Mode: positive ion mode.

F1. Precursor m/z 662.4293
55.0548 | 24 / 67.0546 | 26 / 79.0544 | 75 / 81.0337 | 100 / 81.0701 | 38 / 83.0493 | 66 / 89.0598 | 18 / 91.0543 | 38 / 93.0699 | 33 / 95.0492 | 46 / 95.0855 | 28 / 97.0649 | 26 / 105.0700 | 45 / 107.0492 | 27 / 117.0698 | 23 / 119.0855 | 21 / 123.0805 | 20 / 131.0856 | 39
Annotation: Low-mass fragments fit 131.0856 C10H11+, 123.0805 C8H11O+, 119.0855 C9H11+, 117.0698 C9H9+, 107.0492 C7H7O+, 105.0700 C8H9+, 97.0649 C6H9O+, 95.0855 C7H11+, 95.0492 C6H7O+, 93.0699 C7H9+, 91.0543 C7H7+, 89.0598 C4H9O2+, 83.0493 C5H7O+, 81.0701 C6H9+, 81.0337 C5H5O+, 79.0544 C6H7+, 67.0546 C5H7+, 55.0548 C4H7+. No formula scored well. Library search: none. Eluted at 3.9 min.

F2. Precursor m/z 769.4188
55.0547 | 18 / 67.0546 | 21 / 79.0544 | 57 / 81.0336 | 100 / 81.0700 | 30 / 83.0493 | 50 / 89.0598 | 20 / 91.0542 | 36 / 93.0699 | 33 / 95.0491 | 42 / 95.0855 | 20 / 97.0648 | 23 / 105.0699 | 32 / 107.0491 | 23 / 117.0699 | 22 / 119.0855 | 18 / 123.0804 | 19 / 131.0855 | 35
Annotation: Low-mass fragments fit 131.0855 C10H11+, 123.0804 C8H11O+, 119.0855 C9H11+, 117.0699 C9H9+, 107.0491 C7H7O+, 105.0699 C8H9+, 97.0648 C6H9O+, 95.0855 C7H11+, 95.0491 C6H7O+, 93.0699 C7H9+, 91.0542 C7H7+, 89.0598 C4H9O2+, 83.0493 C5H7O+, 81.0700 C6H9+, 81.0336 C5H5O+, 79.0544 C6H7+, 67.0546 C5H7+, 55.0547 C4H7+. No formula scored well. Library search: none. Eluted at 4.0 min.

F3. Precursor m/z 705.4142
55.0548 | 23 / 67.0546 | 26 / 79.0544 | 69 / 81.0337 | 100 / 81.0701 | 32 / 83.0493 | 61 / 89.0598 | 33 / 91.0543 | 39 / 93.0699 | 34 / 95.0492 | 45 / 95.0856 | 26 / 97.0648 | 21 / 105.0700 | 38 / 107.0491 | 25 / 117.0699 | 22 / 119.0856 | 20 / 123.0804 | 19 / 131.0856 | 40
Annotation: Low-mass fragments fit 131.0856 C10H11+, 123.0804 C8H11O+, 119.0856 C9H11+, 117.0699 C9H9+, 107.0491 C7H7O+, 105.0700 C8H9+, 97.0648 C6H9O+, 95.0856 C7H11+, 95.0492 C6H7O+, 93.0699 C7H9+, 91.0543 C7H7+, 89.0598 C4H9O2+, 83.0493 C5H7O+, 81.0701 C6H9+, 81.0337 C5H5O+, 79.0544 C6H7+, 67.0546 C5H7+, 55.0548 C4H7+. No formula scored well. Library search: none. Eluted at 4.1 min.

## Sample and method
Species: Homo sapiens
Instrument: Q Exactive
Extract: 90% ethanol
Method: C18 RP-UHPLC Q Exactive positive
Swab type: S1
Material: feces
Study: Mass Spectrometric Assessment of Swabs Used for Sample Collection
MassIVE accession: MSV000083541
